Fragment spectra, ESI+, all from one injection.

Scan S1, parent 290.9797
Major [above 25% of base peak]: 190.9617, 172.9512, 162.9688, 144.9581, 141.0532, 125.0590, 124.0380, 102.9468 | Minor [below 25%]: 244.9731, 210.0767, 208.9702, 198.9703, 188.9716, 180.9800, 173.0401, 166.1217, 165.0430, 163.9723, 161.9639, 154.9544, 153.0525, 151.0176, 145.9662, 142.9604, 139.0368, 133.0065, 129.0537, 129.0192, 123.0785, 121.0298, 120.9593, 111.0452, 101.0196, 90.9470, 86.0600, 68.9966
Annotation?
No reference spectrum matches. No confident formula. Fragments with one fitting formula: 86.0600 C4H8NO+. Observed at 22 s.

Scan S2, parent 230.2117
Major [above 25% of base peak]: 230.2100 [precursor], 130.1221 [C7H16NO+] | Minor [below 25%]: 153.0549, 128.9520, 105.0392, 95.0864, 85.0646 [C5H9O+], 84.0792
What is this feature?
Likely formula C13H27NO2 ([M+H]+, ion C13H28NO2+). Estimated probability 0.76. Observed at 61 s.

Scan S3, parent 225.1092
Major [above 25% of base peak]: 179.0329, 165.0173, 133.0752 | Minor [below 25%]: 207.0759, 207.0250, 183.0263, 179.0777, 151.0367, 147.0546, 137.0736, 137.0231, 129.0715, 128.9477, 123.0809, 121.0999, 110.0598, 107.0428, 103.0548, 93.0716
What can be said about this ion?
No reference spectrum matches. No confident formula. Fragments with one fitting formula: 133.0752 C8H9N2+, 121.0999 C9H13+. Observed at 107 s.

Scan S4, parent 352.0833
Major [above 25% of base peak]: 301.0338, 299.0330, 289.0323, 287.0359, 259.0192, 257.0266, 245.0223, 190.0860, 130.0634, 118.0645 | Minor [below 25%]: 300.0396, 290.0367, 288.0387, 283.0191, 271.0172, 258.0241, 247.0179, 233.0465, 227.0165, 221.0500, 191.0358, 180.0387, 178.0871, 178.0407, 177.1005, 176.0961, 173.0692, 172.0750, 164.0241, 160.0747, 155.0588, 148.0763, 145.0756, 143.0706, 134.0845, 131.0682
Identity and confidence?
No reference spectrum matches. No confident formula. Fragments with one fitting formula: 145.0756 C9H9N2+, 118.0645 C8H8N+. Observed at 126 s.

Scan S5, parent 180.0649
Major [above 25% of base peak]: 105.0445, 94.0649 [C6H8N+], 77.0381 [C6H5+ phenyl] | Minor [below 25%]: 152.0676, 140.9556, 138.0541 [C7H8NO2+], 136.0951, 135.0902, 134.0622, 133.0729, 123.0791, 122.0767, 121.0662, 120.0792, 120.0431 [C7H6NO+], 118.0625, 115.0522, 103.0545 [C8H7+], 98.9825, 97.9672, 95.0692, 95.0484 [C6H7O+], 93.0582, 92.0489 [C6H6N+]
What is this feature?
[M+H]+ of C9H9NO3, probably 4-Acetamidobenzoic acid, CC(=O)Nc1ccc(C(=O)O)cc1. Estimated probability 0.81. Observed at 132 s.
Structure candidates for C9H9NO3 [M+H]+, most likely first: 4-Acetamidobenzoic acid, CC(=O)Nc1ccc(C(=O)O)cc1 81%; other 19%

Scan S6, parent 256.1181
Major [above 25% of base peak]: 202.1079, 164.1071 [C10H14NO+], 145.0487 [C6H9O4+], 136.1128, 122.0584, 120.0804 [C8H10N+], 102.0895, 94.0640 [C6H8N+] | Minor [below 25%]: 228.1220 [C11H18NO4+], 210.1119 [C11H16NO3+], 203.1118, 192.1030, 182.1166 [C10H16NO2+], 174.0897 [C11H12NO+], 165.1102, 154.1206, 152.1071 [C9H14NO+], 146.0962 [C10H12N+], 144.0794 [C10H10N+], 137.0936, 134.0971, 132.0839, 130.1235, 128.1072 [C7H14NO+], 123.1157 [C9H15+], 123.0789, 122.0958 [C8H12N+], 121.0864, 119.0847 [C9H11+], 110.0602 [C6H8NO+], 108.0797 [C7H10N+], 98.0569, 85.0640 [C5H9O+], 84.0816, 82.0656 [C5H8N+], 81.0696 [C6H9+]
Which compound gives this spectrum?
Likely formula C12H17NO5 ([M+H]+, ion C12H18NO5+). Estimated probability 0.89. Observed at 149 s.

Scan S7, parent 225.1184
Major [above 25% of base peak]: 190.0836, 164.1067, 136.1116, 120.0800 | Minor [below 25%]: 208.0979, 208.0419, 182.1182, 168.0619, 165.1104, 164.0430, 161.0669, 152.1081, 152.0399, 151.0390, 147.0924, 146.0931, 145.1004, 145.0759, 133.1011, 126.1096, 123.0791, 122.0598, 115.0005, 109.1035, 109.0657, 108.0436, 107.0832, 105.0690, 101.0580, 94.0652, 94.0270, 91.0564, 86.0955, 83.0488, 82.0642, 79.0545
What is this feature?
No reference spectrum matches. No confident formula. Fragments with one fitting formula: 164.1067 C10H14NO+, 136.1116 C9H14N+, 94.0652 C6H8N+, 86.0955 C5H12N+, 82.0642 C5H8N+. Observed at 163 s.

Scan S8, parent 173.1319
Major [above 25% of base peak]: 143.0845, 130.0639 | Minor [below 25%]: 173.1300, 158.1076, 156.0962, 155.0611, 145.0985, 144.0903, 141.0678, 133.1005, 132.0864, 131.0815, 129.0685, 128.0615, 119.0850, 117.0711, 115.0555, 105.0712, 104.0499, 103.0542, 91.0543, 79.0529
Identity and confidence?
Tentative composition C13H17+. A better scan would help confirm this. Some main peaks are unassigned, so the spectrum may be mixed. Observed at 182 s.

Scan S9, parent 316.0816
Major [above 25% of base peak]: 163.0386 [C9H7O3+], 135.0432 [C8H7O2+] | Minor [below 25%]: 259.1378, 243.0656, 227.1310, 221.0863, 164.0373, 161.0933, 156.0480, 152.0714, 150.0635, 149.0980, 149.0591 [C9H9O2+], 147.0452, 145.0299, 139.0068, 137.0673, 135.0795, 133.1010, 125.0953, 123.0783, 121.0664, 117.0324 [C8H5O+], 111.0423, 109.1011, 109.0630, 105.0699 [C8H9+], 105.0330 [C7H5O+], 101.0608, 99.0434 [C5H7O2+], 97.0659, 93.0702 [C7H9+], 89.0396, 81.0699 [C6H9+]
Annotation?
Tentative composition C16H14NO6+. A better scan would help confirm this. Estimated probability 0.87. Observed at 188 s.

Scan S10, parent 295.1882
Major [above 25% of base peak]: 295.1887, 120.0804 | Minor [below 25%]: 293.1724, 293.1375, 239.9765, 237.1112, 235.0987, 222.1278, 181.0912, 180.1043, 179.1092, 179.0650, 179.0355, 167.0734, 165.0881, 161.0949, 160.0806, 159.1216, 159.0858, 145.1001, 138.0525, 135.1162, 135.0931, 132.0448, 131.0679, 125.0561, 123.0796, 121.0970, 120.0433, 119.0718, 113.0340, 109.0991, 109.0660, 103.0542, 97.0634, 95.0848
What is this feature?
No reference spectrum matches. No confident formula. Fragments with one fitting formula: 145.1001 C11H13+, 135.1162 C10H15+, 121.0970 C4H13N2O2+, 120.0804 C8H10N+, 95.0848 C7H11+. Often a marker: 120.0804 (phenylalanine immonium); isomers are possible. Observed at 207 s.

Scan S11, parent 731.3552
Major [above 25% of base peak]: 366.1812 | Minor [below 25%]: 368.1867, 367.1847, 348.1714, 339.1880, 338.1862, 322.1634, 321.1591 [C20H21N2O2+], 310.1901 [C19H24N3O+], 235.1436 [C13H19N2O2+], 176.1069
Which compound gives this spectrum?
Tentative composition C42H47N6O6+. Estimated probability 0.83. Observed at 208 s.

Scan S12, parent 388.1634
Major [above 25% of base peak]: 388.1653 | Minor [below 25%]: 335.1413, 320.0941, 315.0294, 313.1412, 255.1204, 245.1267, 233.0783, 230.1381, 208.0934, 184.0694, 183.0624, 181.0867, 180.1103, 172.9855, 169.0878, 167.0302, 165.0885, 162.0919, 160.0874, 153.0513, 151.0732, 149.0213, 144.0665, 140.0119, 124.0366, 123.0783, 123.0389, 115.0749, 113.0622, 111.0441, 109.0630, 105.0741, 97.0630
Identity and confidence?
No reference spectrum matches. No confident formula. Fragments with one fitting formula: 115.0749 C6H11O2+, 111.0441 C6H7O2+. Observed at 210 s.

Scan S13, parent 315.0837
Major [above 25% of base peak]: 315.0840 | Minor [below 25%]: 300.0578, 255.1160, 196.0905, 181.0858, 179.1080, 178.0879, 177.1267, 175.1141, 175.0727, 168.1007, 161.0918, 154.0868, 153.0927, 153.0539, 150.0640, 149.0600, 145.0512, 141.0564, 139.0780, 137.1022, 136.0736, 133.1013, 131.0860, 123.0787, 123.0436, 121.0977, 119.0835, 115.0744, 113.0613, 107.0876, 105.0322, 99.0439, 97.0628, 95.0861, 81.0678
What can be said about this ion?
Tentative composition C15H16NaO6+. Observed at 214 s.

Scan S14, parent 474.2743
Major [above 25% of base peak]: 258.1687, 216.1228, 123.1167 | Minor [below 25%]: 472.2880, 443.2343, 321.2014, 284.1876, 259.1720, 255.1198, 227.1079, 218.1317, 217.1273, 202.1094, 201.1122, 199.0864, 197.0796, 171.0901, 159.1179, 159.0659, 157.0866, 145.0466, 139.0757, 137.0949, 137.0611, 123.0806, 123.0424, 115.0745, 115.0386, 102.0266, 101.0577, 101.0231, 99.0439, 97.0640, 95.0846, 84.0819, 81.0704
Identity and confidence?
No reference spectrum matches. No confident formula. Fragments with one fitting formula: 159.0659 C8H7N4+, 123.1167 C9H15+, 115.0386 C5H7O3+, 101.0231 C4H5O3+, 99.0439 C5H7O2+, 95.0846 C7H11+. Observed at 218 s.

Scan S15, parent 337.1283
Major [above 25% of base peak]: 205.0496 [C11H9O4+], 193.0486 [C10H9O4+], 175.0383 [C10H7O3+], 109.1005 [C8H13+] | Minor [below 25%]: 319.1189, 302.1102, 301.2162, 301.1055 [C17H17O5+], 274.1151, 273.1132, 215.1407, 209.0783, 207.0605, 206.0522, 185.1337, 176.0449, 173.1341, 163.1089, 159.1177, 151.1126, 147.1149, 147.0432 [C9H7O2+], 145.1004 [C11H13+], 135.1183, 135.0790 [C9H11O+], 133.0990, 127.1126, 123.0789, 119.0858 [C9H11+], 119.0488 [C8H7O+], 107.0849 [C8H11+], 105.0693 [C8H9+], 95.0487 [C6H7O+], 93.0699 [C7H9+], 91.0551, 81.0682
Best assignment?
Likely formula C17H20O7 ([M+H]+, ion C17H21O7+). Estimated probability 0.72. Observed at 222 s.

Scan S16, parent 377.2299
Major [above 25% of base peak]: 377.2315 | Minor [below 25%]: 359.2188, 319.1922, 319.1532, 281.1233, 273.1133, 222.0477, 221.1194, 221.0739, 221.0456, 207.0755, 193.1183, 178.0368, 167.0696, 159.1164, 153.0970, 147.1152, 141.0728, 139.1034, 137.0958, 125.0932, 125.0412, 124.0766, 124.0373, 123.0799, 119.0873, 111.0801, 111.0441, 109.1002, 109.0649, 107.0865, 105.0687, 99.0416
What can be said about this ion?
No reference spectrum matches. No confident formula. Mass differences fit H2O to 359.2188. Fragments with one fitting formula: 159.1164 C12H15+, 137.0958 C9H13O+, 111.0801 C7H11O+, 111.0441 C6H7O2+, 109.1002 C8H13+, 109.0649 C7H9O+, 105.0687 C8H9+. Observed at 223 s.

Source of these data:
Source: Chrysosporium merdarium
Acquired on: impact HD
Preparation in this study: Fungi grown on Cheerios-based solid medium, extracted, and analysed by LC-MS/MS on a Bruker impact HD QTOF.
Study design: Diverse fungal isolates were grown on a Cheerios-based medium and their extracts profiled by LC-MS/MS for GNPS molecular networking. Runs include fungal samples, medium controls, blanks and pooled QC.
Medium: Cheerios-based medium
Material: fungal culture extract
Title: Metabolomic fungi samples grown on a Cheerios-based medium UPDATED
